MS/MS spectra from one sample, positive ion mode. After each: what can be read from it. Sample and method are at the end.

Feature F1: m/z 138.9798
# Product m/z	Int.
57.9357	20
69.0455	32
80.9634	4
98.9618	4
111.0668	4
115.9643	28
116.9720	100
Reads as inorganic or metal-containing ion. (p = 0.80). RT 1837 s.

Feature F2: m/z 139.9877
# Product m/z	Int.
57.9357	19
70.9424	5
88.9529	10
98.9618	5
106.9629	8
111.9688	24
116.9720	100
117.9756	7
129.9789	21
Reads as inorganic or metal-containing ion. (p = 0.80). RT 1837 s.

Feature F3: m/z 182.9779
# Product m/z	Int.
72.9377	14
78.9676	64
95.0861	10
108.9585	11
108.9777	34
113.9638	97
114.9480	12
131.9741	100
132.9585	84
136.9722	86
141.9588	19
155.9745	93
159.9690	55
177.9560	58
C4H7O4S2+; most likely C4H6O4S2 as [M+H]+. No structure assigned. Much of the strong signal is not assigned to this ion. RT 1845 s.

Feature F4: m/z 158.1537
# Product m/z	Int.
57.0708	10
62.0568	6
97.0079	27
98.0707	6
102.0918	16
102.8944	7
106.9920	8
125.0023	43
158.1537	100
C9H20NO+; most likely C9H19NO as [M+H]+. No structure assigned. RT 1848 s.

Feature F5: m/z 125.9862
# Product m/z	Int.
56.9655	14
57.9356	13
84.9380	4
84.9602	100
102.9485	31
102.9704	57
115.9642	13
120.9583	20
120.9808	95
Reads as inorganic or metal-containing ion. (p = 0.80). RT 1864 s.

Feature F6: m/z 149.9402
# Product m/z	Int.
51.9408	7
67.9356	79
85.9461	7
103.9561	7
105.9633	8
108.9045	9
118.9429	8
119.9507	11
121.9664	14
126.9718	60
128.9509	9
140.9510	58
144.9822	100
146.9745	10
Reads as inorganic or metal-containing ion. (p = 0.80). RT 1889 s.

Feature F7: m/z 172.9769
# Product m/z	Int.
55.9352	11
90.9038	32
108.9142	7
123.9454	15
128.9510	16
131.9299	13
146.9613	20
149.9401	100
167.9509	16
Reads as inorganic or metal-containing ion. (p = 0.80). RT 1890 s.

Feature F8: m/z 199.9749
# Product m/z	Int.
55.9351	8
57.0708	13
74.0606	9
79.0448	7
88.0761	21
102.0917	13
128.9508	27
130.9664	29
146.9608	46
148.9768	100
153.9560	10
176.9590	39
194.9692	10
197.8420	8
Reads as inorganic or metal-containing ion. (p = 0.80). RT 1894 s.

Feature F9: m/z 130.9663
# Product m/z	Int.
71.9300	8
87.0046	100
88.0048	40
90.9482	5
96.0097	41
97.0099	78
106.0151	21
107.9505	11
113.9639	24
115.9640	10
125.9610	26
Likely iron adduct ion: FeC2H5NO2+. (p = 0.97). RT 1899 s.

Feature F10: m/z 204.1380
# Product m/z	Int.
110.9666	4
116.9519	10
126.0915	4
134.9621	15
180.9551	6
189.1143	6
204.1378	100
Ion formula probably C13H18NO+. This ion alone may not settle the call. RT 1902 s.

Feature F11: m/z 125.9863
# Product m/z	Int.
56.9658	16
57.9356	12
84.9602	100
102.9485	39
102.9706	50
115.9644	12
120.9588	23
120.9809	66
Reads as inorganic or metal-containing ion. (p = 0.80). RT 1911 s.

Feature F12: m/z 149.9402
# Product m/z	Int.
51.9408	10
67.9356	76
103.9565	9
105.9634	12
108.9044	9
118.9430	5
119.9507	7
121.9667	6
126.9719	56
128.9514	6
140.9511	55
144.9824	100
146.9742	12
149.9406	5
Reads as inorganic or metal-containing ion. (p = 0.80). RT 1933 s.

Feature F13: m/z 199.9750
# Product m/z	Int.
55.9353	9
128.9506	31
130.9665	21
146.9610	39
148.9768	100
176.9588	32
Reads as inorganic or metal-containing ion. (p = 0.80). RT 1954 s.

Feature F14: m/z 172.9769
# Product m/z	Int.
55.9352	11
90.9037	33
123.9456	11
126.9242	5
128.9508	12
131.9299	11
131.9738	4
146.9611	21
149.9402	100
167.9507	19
Reads as inorganic or metal-containing ion. (p = 0.80). RT 1959 s.

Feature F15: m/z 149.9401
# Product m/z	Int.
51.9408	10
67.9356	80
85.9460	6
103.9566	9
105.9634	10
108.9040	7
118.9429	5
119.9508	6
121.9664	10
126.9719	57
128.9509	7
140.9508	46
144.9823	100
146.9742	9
Reads as inorganic or metal-containing ion. (p = 0.80). RT 1973 s.

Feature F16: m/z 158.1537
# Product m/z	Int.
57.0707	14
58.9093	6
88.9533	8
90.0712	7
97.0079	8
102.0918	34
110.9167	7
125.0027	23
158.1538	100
C9H20NO+; most likely C9H19NO as [M+H]+. No structure assigned. RT 1973 s.

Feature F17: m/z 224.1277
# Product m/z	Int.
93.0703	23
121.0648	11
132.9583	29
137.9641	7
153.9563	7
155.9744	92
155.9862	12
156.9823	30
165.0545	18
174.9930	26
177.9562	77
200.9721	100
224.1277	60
Ion formula probably C12H18NO3+. This spectrum alone may not be enough to confirm it. Much of the strong signal is not assigned to this ion. RT 1983 s.

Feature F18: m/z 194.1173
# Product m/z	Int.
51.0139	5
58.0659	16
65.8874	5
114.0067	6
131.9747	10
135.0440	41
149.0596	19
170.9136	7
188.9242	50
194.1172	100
Composition C11H16NO2+; not identified further. RT 1995 s.

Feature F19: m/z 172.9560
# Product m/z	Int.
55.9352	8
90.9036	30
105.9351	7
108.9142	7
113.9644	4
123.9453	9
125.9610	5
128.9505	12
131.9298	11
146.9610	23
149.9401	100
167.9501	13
Reads as inorganic or metal-containing ion. (p = 0.80). RT 1997 s.

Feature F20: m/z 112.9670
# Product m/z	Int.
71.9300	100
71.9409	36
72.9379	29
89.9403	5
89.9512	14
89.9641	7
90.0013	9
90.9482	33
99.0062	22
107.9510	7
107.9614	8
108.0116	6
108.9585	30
Reads as inorganic or metal-containing ion. (p = 0.80). RT 2001 s.

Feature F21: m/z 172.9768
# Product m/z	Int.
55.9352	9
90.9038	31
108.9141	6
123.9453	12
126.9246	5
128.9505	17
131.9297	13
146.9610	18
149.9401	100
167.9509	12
Reads as inorganic or metal-containing ion. (p = 0.80). RT 2003 s.

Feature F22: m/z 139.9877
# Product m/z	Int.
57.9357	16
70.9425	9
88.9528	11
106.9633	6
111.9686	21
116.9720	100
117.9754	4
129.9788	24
Reads as inorganic or metal-containing ion. (p = 0.80). RT 2006 s.

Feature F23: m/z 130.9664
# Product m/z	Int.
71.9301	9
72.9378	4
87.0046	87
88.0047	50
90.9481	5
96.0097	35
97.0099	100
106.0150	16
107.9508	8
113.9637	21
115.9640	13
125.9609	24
Likely iron adduct ion: FeC2H5NO2+. (p = 0.97). RT 2006 s.

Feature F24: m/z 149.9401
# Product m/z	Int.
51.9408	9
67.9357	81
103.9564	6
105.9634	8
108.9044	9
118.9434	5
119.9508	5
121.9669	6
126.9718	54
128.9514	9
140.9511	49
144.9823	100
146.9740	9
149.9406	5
Reads as inorganic or metal-containing ion. (p = 0.80). RT 2013 s.

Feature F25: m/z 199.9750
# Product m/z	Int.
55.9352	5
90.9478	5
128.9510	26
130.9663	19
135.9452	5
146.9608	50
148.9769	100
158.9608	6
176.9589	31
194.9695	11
Reads as inorganic or metal-containing ion. (p = 0.80). RT 2015 s.

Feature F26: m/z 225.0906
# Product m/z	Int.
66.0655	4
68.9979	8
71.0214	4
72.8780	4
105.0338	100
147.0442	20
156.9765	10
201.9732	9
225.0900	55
Formula candidates: C15H13O2+ (49% of fragment height). The first would be C15H12O2 as [M+H]+. Assuming C15H13O2+: fragment formulas: 147.0442 C9H7O2+, 105.0338 C7H5O+, 68.9979 C3HO2+. Neutral losses: C6H6 to 147.0442. RT 2024 s.

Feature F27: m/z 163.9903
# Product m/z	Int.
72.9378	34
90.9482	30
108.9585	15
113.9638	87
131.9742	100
Reads as inorganic or metal-containing ion. (p = 0.80). RT 2027 s.

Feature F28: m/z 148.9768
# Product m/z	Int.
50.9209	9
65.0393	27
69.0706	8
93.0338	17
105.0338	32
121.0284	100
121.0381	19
Unknown. RT 2028 s.

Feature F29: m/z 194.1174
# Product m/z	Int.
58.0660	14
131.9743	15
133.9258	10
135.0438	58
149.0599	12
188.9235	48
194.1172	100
[M]+ of C11H16NO2; best candidate, uncertain: (4-carboxyphenyl)methyl-trimethylazanium, C[N+](C)(C)Cc1ccc(C(=O)O)cc1. (p = 0.64). RT 2028 s.
Fragment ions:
  58.0660 C3H8N+
  135.0438 C8H7O2+
  149.0599 C9H9O2+
  194.1172 C11H16NO2+ (precursor)
Candidates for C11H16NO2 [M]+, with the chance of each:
  0.64 (4-carboxyphenyl)methyl-trimethylazanium, C[N+](C)(C)Cc1ccc(C(=O)O)cc1
  0.03 (3-carboxyphenyl)methyl-trimethylazanium, C[N+](C)(C)Cc1cccc(C(=O)O)c1
  0.33 other

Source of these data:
Instrument: Q Exactive
Run type: pooled QC
Method: iterative inclusion list acquisition
Study: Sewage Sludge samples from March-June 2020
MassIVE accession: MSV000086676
